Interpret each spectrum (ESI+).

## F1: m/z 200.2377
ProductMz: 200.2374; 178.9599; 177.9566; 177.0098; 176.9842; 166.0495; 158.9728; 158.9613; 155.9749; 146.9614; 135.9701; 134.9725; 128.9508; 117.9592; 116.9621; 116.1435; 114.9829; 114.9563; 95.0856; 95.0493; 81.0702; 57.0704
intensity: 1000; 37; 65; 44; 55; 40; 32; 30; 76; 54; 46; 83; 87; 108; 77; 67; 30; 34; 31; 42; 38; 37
Tentative composition C13H30N+. Elutes at 4.0 min.

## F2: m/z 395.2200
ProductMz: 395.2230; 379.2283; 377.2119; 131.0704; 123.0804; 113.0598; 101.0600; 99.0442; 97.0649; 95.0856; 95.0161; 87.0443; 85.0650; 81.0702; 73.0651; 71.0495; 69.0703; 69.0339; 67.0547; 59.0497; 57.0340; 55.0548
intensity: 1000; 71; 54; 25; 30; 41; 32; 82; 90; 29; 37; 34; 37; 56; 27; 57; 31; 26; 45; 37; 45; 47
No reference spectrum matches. Tentative formulas, best first: C25H31O4+ (95% of fragment height). Assuming C25H31O4+: assigned ions: 377.2119 C25H29O3+, 131.0704 C6H11O3+, 123.0804 C8H11O+, 113.0598 C6H9O2+, 101.0600 C5H9O2+, 99.0442 C5H7O2+, 97.0649 C6H9O+, 95.0856 C7H11+, 87.0443 C4H7O2+, 85.0650 C5H9O+, 81.0702 C6H9+, 73.0651 C4H9O+, 71.0495 C4H7O+, 69.0703 C5H9+, 69.0339 C4H5O+, 67.0547 C5H7+, 59.0497 C3H7O+, 57.0340 C3H5O+, 55.0548 C4H7+. Elutes at 4.0 min.

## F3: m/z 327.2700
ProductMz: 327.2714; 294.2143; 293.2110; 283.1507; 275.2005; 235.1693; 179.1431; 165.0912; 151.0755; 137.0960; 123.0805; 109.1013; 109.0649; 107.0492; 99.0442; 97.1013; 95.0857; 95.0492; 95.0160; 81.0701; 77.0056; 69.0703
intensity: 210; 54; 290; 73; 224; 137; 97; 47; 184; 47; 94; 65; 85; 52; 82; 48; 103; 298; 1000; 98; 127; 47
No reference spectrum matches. No formula scored well. By mass alone: 109.1013 C8H13+, 95.0857 C7H11+, 81.0701 C6H9+. Elutes at 4.0 min.

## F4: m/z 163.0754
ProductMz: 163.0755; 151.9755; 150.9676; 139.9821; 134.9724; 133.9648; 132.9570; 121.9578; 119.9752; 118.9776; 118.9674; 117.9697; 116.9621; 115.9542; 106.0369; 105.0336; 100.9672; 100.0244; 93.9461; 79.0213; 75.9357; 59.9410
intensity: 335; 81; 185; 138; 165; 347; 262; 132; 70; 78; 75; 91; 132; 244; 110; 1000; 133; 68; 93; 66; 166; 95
Tentative composition C10H11O2+. May be an in-source fragment. Much of the strong signal is not assigned to this ion. Elutes at 4.0 min.

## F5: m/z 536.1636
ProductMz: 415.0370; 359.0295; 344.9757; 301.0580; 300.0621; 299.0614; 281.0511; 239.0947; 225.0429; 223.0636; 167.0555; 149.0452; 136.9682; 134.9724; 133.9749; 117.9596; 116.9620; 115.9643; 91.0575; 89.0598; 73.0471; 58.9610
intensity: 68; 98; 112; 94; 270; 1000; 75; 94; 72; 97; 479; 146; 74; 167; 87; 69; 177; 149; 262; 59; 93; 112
Likely siloxane background ion. Elutes at 4.0 min.

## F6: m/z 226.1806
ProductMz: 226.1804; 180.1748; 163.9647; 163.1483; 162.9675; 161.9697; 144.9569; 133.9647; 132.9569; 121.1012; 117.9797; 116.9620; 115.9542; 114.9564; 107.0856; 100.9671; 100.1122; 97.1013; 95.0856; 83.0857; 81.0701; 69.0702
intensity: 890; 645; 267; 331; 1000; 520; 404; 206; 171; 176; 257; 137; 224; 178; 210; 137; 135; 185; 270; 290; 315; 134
Tentative composition C13H24NO2+. Much of the strong signal is not assigned to this ion. Elutes at 4.0 min.

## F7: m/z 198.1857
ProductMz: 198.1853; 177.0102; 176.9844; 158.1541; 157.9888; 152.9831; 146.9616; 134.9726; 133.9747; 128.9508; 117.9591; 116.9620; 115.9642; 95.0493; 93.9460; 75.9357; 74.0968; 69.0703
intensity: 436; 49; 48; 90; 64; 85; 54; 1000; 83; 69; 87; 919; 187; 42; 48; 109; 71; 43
Tentative composition C12H24NO+. Much of the strong signal is not assigned to this ion. Elutes at 4.0 min.

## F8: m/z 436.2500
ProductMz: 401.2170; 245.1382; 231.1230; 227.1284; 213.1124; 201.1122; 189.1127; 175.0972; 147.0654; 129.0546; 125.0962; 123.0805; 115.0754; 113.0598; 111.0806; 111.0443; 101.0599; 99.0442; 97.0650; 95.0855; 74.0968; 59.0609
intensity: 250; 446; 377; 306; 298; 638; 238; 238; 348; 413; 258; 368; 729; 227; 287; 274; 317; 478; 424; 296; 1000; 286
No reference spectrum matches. No formula scored well. By mass alone: 95.0855 C7H11+, 74.0968 C4H12N+, 59.0609 C2H7N2+. Elutes at 4.0 min.

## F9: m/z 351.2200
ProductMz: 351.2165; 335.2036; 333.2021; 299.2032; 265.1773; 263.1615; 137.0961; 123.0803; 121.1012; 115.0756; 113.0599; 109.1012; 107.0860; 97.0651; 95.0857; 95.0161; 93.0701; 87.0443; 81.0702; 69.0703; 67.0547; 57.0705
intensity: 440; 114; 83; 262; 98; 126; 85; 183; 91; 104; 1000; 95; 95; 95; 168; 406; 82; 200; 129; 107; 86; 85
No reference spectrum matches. Tentative formulas, best first: C17H35O5S+ (83% of fragment height). By mass alone: 121.1012 C9H13+, 109.1012 C8H13+, 107.0860 C8H11+, 97.0651 C6H9O+, 95.0857 C7H11+, 93.0701 C7H9+, 87.0443 C4H7O2+, 81.0702 C6H9+, 69.0703 C5H9+, 67.0547 C5H7+, 57.0705 C4H9+. Elutes at 4.0 min.

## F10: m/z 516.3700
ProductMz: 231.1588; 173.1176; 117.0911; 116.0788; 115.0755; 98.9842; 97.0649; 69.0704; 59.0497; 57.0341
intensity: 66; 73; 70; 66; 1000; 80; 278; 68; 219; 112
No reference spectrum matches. Tentative formulas, best first: C31H50NO5+ (82% of fragment height). Assuming C31H50NO5+: assigned ions: 231.1588 C12H23O4+, 173.1176 C9H17O3+, 117.0911 C6H13O2+, 115.0755 C6H11O2+, 97.0649 C6H9O+, 69.0704 C5H9+, 59.0497 C3H7O+, 57.0341 C3H5O+. Elutes at 4.0 min.

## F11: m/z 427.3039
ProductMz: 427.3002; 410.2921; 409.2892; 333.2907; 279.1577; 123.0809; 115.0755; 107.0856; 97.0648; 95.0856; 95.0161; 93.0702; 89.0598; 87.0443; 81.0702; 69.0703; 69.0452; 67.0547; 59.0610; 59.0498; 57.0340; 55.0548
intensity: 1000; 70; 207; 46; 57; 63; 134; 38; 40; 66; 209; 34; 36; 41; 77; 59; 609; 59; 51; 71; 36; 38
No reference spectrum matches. No formula scored well. By mass alone: 123.0809 C8H11O+, 107.0856 C8H11+, 95.0856 C7H11+, 93.0702 C7H9+, 89.0598 C4H9O2+, 87.0443 C4H7O2+, 81.0702 C6H9+, 69.0703 C5H9+, 69.0452 C3H5N2+, 67.0547 C5H7+, 59.0610 C2H7N2+, 59.0498 C3H7O+, 57.0340 C3H5O+, 55.0548 C4H7+. Elutes at 4.0 min.

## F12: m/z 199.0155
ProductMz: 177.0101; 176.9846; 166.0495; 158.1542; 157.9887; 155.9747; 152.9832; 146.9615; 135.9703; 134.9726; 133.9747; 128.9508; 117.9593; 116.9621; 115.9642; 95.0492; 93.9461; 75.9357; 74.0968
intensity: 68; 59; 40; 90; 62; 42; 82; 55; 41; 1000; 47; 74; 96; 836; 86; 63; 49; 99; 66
Likely inorganic or metal-containing ion. Elutes at 4.0 min.

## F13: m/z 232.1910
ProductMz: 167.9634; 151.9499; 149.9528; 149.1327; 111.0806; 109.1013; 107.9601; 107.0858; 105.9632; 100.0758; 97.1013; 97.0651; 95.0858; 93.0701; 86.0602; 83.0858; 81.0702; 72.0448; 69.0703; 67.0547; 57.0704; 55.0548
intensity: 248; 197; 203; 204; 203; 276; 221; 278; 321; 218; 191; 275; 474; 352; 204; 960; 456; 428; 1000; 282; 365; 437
annotation: -; -; -; C11H17+ (loss of CH9NO3); C7H11O+; C8H13+; -; C8H11+; -; C5H10NO+; C7H13+; C6H9O+; C7H11+; C7H9+; C4H8NO+; C6H11+; C6H9+; C3H6NO+; C5H9+; C5H7+; C4H9+; C4H7+
C12H26NO3+; most likely C12H25NO3 as [M+H]+. No structure assigned. Elutes at 4.0 min.

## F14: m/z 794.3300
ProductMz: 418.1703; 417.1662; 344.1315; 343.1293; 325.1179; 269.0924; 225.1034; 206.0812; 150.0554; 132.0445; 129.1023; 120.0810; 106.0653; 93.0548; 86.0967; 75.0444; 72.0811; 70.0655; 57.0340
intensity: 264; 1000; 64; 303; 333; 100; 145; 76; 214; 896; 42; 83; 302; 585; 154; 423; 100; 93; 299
annotation: -; -; -; C18H19N2O5+; C18H17N2O4+; C15H13N2O3+; C14H13N2O+; C11H12NO3+; C8H8NO2+; C8H6NO+; C6H13N2O+; C8H10N+; C7H8N+; C3H9O3+; C5H12N+; C3H7O2+; C4H10N+; C4H8N+; C3H5O+
Tentative composition C39H48N5O13+. Elutes at 4.0 min.

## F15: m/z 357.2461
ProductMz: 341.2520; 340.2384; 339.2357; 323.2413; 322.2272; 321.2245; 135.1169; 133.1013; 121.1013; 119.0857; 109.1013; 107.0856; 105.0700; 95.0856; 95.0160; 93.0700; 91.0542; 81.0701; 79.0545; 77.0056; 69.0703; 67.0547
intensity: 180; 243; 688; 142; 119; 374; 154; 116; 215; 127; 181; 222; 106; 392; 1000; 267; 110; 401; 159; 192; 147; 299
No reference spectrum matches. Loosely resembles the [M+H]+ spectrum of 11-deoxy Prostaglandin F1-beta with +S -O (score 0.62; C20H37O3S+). Tentative formulas, best first: C20H37O3S+ (92% of fragment height). Assuming C20H37O3S+: fragments: 339.2357 C20H35O2S+, 321.2245 C20H33OS+, 135.1169 C10H15+, 133.1013 C10H13+, 121.1013 C9H13+, 119.0857 C9H11+, 109.1013 C8H13+, 107.0856 C8H11+, 105.0700 C8H9+, 95.0856 C7H11+, 95.0160 C2H7O2S+, 93.0700 C7H9+, 91.0542 C7H7+, 81.0701 C6H9+, 79.0545 C6H7+, 77.0056 C2H5OS+, 69.0703 C5H9+, 67.0547 C5H7+. Losses from the precursor: H2O to 339.2357, 2 H2O to 321.2245. Elutes at 4.1 min.

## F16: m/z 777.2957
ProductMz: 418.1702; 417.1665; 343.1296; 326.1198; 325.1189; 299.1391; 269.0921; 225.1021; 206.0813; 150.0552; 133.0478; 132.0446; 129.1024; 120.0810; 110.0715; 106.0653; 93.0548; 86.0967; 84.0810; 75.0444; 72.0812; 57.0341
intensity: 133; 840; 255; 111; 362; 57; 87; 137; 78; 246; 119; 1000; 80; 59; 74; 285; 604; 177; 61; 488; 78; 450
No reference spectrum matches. No formula scored well. By mass alone: 120.0810 C8H10N+, 106.0653 C7H8N+, 93.0548 C3H9O3+, 86.0967 C5H12N+, 84.0810 C5H10N+, 75.0444 C3H7O2+, 72.0812 C4H10N+, 57.0341 C3H5O+. Often a marker: 86.0967 (leucine or isoleucine immonium); isomers are possible. Elutes at 4.1 min.

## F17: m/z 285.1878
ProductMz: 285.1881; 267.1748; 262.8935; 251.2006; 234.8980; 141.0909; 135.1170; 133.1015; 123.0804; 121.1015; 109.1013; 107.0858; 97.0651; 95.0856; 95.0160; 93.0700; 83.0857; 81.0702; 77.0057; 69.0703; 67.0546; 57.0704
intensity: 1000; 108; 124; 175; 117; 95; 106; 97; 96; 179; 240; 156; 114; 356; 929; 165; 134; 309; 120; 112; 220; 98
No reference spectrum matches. Tentative formulas, best first: C16H29O2S+ (88% of fragment height). Losses from the precursor: H2S to 251.2006. By mass alone: 135.1170 C10H15+, 121.1015 C9H13+, 109.1013 C8H13+, 107.0858 C8H11+, 97.0651 C6H9O+, 95.0856 C7H11+, 93.0700 C7H9+, 83.0857 C6H11+, 81.0702 C6H9+, 69.0703 C5H9+, 67.0546 C5H7+, 57.0704 C4H9+. Elutes at 4.1 min.

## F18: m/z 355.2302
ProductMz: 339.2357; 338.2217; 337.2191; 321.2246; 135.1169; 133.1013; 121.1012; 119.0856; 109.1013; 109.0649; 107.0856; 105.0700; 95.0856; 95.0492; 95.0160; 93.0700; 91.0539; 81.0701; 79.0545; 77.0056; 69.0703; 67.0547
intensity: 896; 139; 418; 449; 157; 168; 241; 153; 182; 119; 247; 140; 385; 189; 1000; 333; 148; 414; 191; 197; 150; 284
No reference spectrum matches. Tentative formulas, best first: C20H35O3S+ (100% of fragment height). Assuming C20H35O3S+: fragment formulas: 337.2191 C20H33O2S+, 135.1169 C10H15+, 133.1013 C10H13+, 121.1012 C9H13+, 119.0856 C9H11+, 109.1013 C8H13+, 109.0649 C7H9O+, 107.0856 C8H11+, 105.0700 C8H9+, 95.0856 C7H11+, 95.0492 C6H7O+, 95.0160 C2H7O2S+, 93.0700 C7H9+, 91.0539 C7H7+, 81.0701 C6H9+, 79.0545 C6H7+, 77.0056 C2H5OS+, 69.0703 C5H9+, 67.0547 C5H7+. Losses from the precursor: H2O to 337.2191. Elutes at 4.1 min.

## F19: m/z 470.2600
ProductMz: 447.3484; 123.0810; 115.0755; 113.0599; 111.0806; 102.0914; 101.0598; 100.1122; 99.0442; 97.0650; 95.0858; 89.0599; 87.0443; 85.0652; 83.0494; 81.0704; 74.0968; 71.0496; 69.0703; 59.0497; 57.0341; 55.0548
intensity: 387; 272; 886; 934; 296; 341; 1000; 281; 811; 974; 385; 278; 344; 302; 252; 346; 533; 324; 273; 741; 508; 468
annotation: -; C8H11O+; C6H11O2+; C6H9O2+; C7H11O+; -; C5H9O2+; -; C5H7O2+; C6H9O+; C7H11+; C4H9O2+; C4H7O2+; C5H9O+; C5H7O+; C6H9+; -; C4H7O+; C5H9+; C3H7O+; C3H5O+; C4H7+
Tentative composition C20H40NO11+. Elutes at 4.1 min.

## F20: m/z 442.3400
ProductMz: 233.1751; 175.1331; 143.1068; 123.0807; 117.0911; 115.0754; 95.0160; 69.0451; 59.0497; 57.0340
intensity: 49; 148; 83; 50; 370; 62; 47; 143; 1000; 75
annotation: C12H25O4+; C9H19O3+; C8H15O2+; C8H11O+; C6H13O2+; C6H11O2+; -; -; C3H7O+; C3H5O+
Likely PPG (7), CC(O)COC(C)COC(C)COC(C)COC(C)COC(C)COC(C)CO (C21H44O8, [M+NH4]+). Likely class: Organooxygen compounds. Elutes at 4.1 min.
Possible structures for C21H44O8 [M+NH4]+ (probability): PPG (7), CC(O)COC(C)COC(C)COC(C)COC(C)COC(C)COC(C)CO: 82%; CC(O)COCC(C)OCC(C)OCC(C)OCC(C)OCC(C)OCC(C)O: 3%; none of these: 15%

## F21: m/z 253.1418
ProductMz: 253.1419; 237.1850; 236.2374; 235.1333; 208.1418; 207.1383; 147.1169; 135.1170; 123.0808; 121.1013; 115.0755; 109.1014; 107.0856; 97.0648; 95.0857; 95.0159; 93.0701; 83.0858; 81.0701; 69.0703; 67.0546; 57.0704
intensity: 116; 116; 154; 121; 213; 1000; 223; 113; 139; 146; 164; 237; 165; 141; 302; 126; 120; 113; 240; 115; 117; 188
annotation: C14H21O4+ (precursor); -; -; C14H19O3+ (loss of H2O); -; C13H19O2+ (loss of CH2O2); C11H15+; C10H15+; C8H11O+; C9H13+; C6H11O2+; C8H13+; C8H11+; C6H9O+; C7H11+; -; C7H9+; C6H11+; C6H9+; C5H9+; C5H7+; C4H9+
Tentative composition C14H21O4+. The call may need more than this one scan. Elutes at 4.1 min.

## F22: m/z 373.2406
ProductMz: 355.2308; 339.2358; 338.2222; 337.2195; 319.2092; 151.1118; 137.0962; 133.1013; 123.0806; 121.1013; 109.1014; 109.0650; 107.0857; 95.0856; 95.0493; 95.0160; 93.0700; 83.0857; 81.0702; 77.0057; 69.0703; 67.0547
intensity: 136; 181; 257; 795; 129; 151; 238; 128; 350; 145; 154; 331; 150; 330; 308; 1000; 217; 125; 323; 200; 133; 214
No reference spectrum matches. Tentative formulas, best first: C20H37O4S+ (95% of fragment height). The first would be C20H36O4S as [M+H]+. Assuming C20H37O4S+: peaks explained: 355.2308 C20H35O3S+, 337.2195 C20H33O2S+, 319.2092 C20H31OS+, 151.1118 C10H15O+, 137.0962 C9H13O+, 133.1013 C10H13+, 123.0806 C8H11O+, 121.1013 C9H13+, 109.1014 C8H13+, 109.0650 C7H9O+, 107.0857 C8H11+, 95.0856 C7H11+, 95.0493 C6H7O+, 95.0160 C2H7O2S+, 93.0700 C7H9+, 83.0857 C6H11+, 81.0702 C6H9+, 77.0057 C2H5OS+, 69.0703 C5H9+, 67.0547 C5H7+. Losses from the precursor: H2O to 355.2308, 2 H2O to 337.2195, 3 H2O to 319.2092. Elutes at 4.1 min.

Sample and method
Mass spectrometer: Q Exactive
Preparation in this study: Thermo Vanquish UHPLC coupled to Q Exactive, data-dependent acquisition, positive ionisation mode.
Study design: Data set from a Q Exactive LC-MS/MS study of a cyclic peptide natural product, 94NPD2, which is similar to veraguamides. The runs include the sample, related fraction, blanks and a standard mix; no comparison between biological conditions is designed.
Method: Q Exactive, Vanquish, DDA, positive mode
Data set: cyclic peptide 94NPD2 - positive mode
Keywords: gnps
MassIVE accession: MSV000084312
